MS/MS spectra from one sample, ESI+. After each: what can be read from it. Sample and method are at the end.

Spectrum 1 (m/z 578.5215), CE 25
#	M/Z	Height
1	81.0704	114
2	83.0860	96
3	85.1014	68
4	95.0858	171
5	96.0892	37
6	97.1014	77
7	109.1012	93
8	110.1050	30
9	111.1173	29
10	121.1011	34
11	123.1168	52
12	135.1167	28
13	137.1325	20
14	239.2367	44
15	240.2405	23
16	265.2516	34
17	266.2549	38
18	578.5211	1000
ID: Ion formula probably C37H69O4+. Elutes at 536 s.

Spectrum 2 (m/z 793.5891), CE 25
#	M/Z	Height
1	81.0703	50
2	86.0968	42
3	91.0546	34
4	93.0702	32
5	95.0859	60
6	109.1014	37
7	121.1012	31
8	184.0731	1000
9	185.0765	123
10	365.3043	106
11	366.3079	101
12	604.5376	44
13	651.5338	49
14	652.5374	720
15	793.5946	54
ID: Likely the lipid PC O-38:6 (C46H82NO7P, [M+H]+). The selected precursor is its M+1 isotope peak. The spectrum may be mixed. Elutes at 552 s.

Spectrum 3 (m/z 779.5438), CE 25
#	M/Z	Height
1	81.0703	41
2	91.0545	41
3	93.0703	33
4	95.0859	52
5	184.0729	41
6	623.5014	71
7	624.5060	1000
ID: Ion formula probably C44H77NO8P+. Class: Glycerophospholipids. The selected precursor is its M+1 isotope peak. Elutes at 517 s.

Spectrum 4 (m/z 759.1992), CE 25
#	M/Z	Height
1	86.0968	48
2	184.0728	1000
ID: Formula candidates: C36H36N2NaO15+ 0.22. The spectrum may be mixed. Elutes at 530 s.

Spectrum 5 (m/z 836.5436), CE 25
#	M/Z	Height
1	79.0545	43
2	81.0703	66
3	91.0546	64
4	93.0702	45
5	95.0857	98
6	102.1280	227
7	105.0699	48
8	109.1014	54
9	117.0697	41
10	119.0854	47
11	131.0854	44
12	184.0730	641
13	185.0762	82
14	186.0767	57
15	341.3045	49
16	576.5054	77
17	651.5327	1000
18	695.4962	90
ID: The ion is C46H79NO10P+. Elutes at 484 s.

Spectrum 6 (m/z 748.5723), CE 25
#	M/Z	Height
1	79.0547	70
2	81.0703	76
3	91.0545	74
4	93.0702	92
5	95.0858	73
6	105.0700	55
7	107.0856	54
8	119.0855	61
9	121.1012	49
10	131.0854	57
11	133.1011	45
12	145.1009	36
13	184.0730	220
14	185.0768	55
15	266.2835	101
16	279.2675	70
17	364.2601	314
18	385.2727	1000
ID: Tentatively the lipid PC 33:1 (C41H80NO8P, [M+H]+). The selected precursor is its M+2 isotope peak. The spectrum may be mixed. Elutes at 551 s.

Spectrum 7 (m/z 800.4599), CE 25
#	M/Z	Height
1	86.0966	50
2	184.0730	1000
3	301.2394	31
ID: Likely the lipid PE 38:7 (C43H72NO8P, [M+K]+). This ion alone may not settle the call. Elutes at 499 s.
Peaks: 86.0966 = C5H12N+

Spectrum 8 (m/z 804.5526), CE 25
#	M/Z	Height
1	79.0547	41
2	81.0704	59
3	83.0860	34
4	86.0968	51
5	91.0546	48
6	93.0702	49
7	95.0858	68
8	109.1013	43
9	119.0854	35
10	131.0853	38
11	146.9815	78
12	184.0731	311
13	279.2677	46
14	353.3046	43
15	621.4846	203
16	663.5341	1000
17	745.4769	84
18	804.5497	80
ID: The ion is C46H79NO8P+. Elutes at 556 s.

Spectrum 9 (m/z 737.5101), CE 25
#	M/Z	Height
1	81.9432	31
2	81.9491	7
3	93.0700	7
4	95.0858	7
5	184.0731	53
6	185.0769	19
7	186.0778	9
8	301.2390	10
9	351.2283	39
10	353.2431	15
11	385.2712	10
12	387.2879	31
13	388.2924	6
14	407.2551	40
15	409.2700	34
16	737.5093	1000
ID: Small ions: 95.0858 C7H11+, 93.0700 C7H9+. Elutes at 563 s.

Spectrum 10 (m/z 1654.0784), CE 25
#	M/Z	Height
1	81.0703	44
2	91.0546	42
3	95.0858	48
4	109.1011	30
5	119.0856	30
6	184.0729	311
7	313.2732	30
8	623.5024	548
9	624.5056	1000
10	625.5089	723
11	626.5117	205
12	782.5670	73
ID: Ion formula probably C94H156N2NaO16P2+. This ion alone may not settle the call. Some main peaks are unassigned, so the spectrum may be mixed. Elutes at 523 s.

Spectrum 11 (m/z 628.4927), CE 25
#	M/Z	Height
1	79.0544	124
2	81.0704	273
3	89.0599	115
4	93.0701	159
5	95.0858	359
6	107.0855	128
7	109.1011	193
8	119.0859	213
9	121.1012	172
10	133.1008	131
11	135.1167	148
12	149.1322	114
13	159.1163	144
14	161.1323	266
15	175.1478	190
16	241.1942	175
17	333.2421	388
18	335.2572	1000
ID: The ion is C39H66NO5+. Class: Glycerolipids. Elutes at 474 s.
Peaks: 333.2421 = C21H33O3+; 175.1478 = C13H19+; 161.1323 = C12H17+; 159.1163 = C12H15+; 149.1322 = C11H17+; 135.1167 = C10H15+; 133.1008 = C10H13+; 121.1012 = C9H13+; 119.0859 = C9H11+; 109.1011 = C8H13+; 107.0855 = C8H11+; 95.0858 = C7H11+; 93.0701 = C7H9+; 81.0704 = C6H9+; 79.0544 = C6H7+

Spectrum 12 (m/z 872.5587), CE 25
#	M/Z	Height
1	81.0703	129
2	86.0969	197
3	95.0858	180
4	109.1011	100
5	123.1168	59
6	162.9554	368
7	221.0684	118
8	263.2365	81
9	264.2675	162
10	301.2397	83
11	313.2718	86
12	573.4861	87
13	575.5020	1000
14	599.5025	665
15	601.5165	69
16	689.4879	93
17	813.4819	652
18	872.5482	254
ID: Small ions: 123.1168 C9H15+, 109.1011 C8H13+, 95.0858 C7H11+, 86.0969 C5H12N+, 81.0703 C6H9+. Elutes at 576 s.

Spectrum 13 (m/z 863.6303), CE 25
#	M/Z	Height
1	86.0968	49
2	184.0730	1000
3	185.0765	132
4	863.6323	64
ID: Tentatively the lipid PC 42:6 (C50H88NO8P, [M+H]+). The selected precursor is its M+1 isotope peak. Elutes at 576 s.

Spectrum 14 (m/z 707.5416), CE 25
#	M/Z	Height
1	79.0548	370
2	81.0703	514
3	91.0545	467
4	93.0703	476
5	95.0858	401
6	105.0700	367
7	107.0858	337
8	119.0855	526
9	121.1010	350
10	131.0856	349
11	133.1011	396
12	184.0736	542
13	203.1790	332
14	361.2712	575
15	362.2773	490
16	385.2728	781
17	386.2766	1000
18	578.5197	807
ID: Small ions: 133.1011 C10H13+, 131.0856 C10H11+, 121.1010 C9H13+, 119.0855 C9H11+, 107.0858 C8H11+, 105.0700 C8H9+, 95.0858 C7H11+, 93.0703 C7H9+, 91.0545 C7H7+, 81.0703 C6H9+, 79.0548 C6H7+. Possible markers: 91.0545 (benzyl or tropylium). Elutes at 569 s.

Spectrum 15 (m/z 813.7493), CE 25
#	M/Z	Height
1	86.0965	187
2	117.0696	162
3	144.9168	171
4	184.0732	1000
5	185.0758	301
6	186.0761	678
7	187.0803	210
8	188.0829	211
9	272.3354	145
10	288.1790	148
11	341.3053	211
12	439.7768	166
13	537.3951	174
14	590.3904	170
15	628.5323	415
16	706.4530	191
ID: Small ions: 117.0696 C9H9+, 86.0965 C5H12N+. Elutes at 499 s.

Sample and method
Sample origin: Mus musculus
Acquired on: Thermo Q Exactive Plus Orbitrap
Treatment: 24 h fasting, no NAC
Method: positive mode, reversed phase C18
Material: liver
Genotype: wild type
Sample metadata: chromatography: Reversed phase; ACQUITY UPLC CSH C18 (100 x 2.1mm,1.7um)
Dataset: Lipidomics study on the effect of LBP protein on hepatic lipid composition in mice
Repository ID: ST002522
